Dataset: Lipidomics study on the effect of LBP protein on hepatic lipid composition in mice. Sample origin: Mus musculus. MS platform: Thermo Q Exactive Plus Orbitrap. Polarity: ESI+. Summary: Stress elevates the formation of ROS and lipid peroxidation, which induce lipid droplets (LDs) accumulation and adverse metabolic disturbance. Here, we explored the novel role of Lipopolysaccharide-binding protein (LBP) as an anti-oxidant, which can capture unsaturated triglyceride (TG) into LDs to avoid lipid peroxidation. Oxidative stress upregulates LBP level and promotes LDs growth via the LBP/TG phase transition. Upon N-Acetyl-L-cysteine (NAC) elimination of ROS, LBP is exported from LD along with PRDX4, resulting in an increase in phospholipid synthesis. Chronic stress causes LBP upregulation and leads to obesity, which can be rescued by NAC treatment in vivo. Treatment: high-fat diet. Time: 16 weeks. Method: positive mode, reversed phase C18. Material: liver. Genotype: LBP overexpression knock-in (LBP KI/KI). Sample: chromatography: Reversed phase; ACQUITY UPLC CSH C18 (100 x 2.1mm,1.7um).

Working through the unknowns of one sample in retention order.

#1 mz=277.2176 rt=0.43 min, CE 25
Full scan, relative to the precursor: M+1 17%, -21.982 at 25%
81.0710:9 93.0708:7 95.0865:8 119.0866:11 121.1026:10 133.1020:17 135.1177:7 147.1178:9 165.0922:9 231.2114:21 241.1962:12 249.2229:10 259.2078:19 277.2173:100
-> Ion formula C18H29O2+; adduct and structure open.
Fragment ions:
  277.2173 = precursor
  259.2078 = C18H27O+ (H2O lost)
  249.2229 = C17H29O+ (CO lost)
  241.1962 = C18H25+ (2 H2O lost)
  165.0922 = C10H13O2+
  147.1178 = C11H15+
  135.1177 = C10H15+
  133.1020 = C10H13+
  121.1026 = C9H13+
  119.0866 = C9H11+
  95.0865 = C7H11+
  93.0708 = C7H9+
  81.0710 = C6H9+

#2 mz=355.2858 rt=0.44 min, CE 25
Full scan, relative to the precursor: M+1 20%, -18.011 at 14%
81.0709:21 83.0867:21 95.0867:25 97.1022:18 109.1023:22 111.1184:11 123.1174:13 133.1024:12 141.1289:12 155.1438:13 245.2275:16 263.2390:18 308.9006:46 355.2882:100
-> Ion formula C21H39O4+; adduct and structure open.
Fragment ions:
  355.2882 = precursor
  263.2390 = C18H31O+ (C3H8O3 lost)
  245.2275 = C18H29+
  155.1438 = C10H19O+
  141.1289 = C9H17O+
  133.1024 = C10H13+
  123.1174 = C9H15+
  111.1184 = C8H15+
  109.1023 = C8H13+
  97.1022 = C7H13+
  95.0867 = C7H11+
  83.0867 = C6H11+
  81.0709 = C6H9+

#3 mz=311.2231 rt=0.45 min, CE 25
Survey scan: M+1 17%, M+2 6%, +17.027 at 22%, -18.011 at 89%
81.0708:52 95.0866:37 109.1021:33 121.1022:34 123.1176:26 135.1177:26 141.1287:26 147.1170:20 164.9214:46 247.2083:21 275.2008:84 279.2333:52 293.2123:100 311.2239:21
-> Ion formula C18H31O4+; adduct and structure open.
Fragment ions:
  311.2239 = precursor
  247.2083 = C17H27O+ (CH2O2 + H2O lost)
  141.1287 = C9H17O+
  135.1177 = C10H15+
  123.1176 = C9H15+
  121.1022 = C9H13+
  109.1021 = C8H13+
  95.0866 = C7H11+
  81.0708 = C6H9+

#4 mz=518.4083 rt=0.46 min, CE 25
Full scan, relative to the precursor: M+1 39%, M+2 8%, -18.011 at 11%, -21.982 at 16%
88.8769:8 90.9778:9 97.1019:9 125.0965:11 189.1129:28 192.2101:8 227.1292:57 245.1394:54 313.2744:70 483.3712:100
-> Best ion formula, uncertain: C28H56NO7+.
Fragment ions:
  483.3712 = C28H51O6+ (H2O + NH3 lost)
  245.1394 = C12H21O5+
  227.1292 = C12H19O4+
  189.1129 = C9H17O4+
  125.0965 = C8H13O+
  97.1019 = C7H13+

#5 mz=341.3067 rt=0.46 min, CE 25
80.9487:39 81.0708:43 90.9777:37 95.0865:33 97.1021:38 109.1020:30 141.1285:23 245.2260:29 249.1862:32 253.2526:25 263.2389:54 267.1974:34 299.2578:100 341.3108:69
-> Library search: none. Formula: undetermined. Small ions: 141.1285 C9H17O+, 109.1020 C8H13+, 97.1021 C7H13+, 95.0865 C7H11+, 81.0708 C6H9+. The spectrum may be mixed.

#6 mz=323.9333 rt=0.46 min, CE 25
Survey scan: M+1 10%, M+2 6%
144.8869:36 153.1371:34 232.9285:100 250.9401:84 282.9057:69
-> Likely inorganic or metal-containing ion.

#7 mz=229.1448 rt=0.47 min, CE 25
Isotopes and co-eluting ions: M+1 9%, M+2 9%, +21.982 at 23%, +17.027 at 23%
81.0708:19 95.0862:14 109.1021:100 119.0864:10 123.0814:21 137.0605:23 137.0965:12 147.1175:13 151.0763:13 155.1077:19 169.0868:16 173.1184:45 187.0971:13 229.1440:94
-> C12H21O4+; most likely C12H20O4 as [M+H]+. No structure assigned.
Fragment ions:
  229.1440 = precursor
  187.0971 = C9H15O4+ (C3H6 lost)
  173.1184 = C9H17O3+ (C3H4O lost)
  169.0868 = C9H13O3+ (C3H8O lost)
  155.1077 = C9H15O2+ (C3H6O2 lost)
  151.0763 = C9H11O2+ (C3H10O2 lost)
  147.1175 = C11H15+ (CH6O4 lost)
  137.0965 = C9H13O+ (C3H8O3 lost)
  123.0814 = C8H11O+
  119.0864 = C9H11+
  109.1021 = C8H13+
  95.0862 = C7H11+
  81.0708 = C6H9+

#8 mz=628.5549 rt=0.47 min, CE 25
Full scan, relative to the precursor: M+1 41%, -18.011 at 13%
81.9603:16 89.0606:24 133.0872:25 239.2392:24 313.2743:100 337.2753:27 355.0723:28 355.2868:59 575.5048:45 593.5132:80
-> Ion formula C37H74NO6+; adduct and structure open. A better scan would help confirm this.

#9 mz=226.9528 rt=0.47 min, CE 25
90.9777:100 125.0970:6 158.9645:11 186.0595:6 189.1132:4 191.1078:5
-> Reads as salt cluster ion (C3HO4F3Na3+). A better scan would help confirm this. The spectrum may be mixed.

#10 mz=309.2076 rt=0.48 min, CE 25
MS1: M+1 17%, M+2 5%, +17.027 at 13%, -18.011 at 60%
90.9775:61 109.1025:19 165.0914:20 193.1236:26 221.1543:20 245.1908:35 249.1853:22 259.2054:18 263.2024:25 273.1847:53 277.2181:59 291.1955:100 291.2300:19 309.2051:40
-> Ion formula C18H29O4+; adduct and structure open. Another ion of the same compound would help confirm this.

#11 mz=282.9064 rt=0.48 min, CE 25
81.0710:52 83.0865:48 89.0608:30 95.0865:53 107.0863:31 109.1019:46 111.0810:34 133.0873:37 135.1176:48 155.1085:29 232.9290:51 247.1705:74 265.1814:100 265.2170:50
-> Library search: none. Formula: undetermined. Small ions: 81.0710 C6H9+. The spectrum may be mixed.

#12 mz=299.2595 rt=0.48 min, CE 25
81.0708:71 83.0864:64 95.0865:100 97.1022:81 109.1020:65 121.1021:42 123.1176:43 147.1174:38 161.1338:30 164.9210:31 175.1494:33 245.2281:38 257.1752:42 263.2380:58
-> C18H35O3+; most likely C18H34O3 as [M+H]+. No structure assigned. The spectrum may be mixed.
Candidates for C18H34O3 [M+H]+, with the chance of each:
  11% FA 18:1+1O, CCCCCCCCC1OC1CCCCCCCC(=O)O
  5% 10-Oxooctadecanoic acid, CCCCCCCCC(=O)CCCCCCCCC(=O)O
  4% 12-Oxooctadecanoic acid, CCCCCCC(=O)CCCCCCCCCCC(=O)O
  80% something else
Fragment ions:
  245.2281 = C18H29+ (3 H2O lost)
  161.1338 = C12H17+
  147.1174 = C11H15+
  123.1176 = C9H15+
  121.1021 = C9H13+
  109.1020 = C8H13+
  97.1022 = C7H13+
  95.0865 = C7H11+
  83.0864 = C6H11+
  81.0708 = C6H9+

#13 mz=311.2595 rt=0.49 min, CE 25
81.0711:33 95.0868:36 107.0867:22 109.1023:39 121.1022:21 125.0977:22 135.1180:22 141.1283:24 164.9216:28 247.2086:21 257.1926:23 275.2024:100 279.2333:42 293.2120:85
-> Best ion formula, uncertain: C19H35O3+. This spectrum alone may not be enough to confirm it. The spectrum may be mixed.
Fragment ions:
  279.2333 = C18H31O2+ (CH4O lost)
  247.2086 = C17H27O+ (C2H8O2 lost)
  141.1283 = C9H17O+
  135.1180 = C10H15+
  125.0977 = C8H13O+
  121.1022 = C9H13+
  109.1023 = C8H13+
  107.0867 = C8H11+
  95.0868 = C7H11+
  81.0711 = C6H9+

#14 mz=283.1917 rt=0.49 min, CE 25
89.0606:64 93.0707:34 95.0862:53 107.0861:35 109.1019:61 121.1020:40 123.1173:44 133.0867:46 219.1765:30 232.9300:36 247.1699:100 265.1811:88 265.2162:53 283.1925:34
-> Ion formula C16H27O4+; adduct and structure open. The spectrum may be mixed.
Fragment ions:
  283.1925 = precursor
  265.1811 = C16H25O3+ (H2O lost)
  219.1765 = C15H23O+ (CH2O2 + H2O lost)
  123.1173 = C9H15+
  121.1020 = C9H13+
  109.1019 = C8H13+
  107.0861 = C8H11+
  95.0862 = C7H11+
  93.0707 = C7H9+

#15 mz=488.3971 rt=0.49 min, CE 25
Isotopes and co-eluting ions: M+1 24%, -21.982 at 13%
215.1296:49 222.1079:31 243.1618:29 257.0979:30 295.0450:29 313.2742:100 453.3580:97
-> Ion formula C27H54NO6+; adduct and structure open. A better scan would help confirm this.
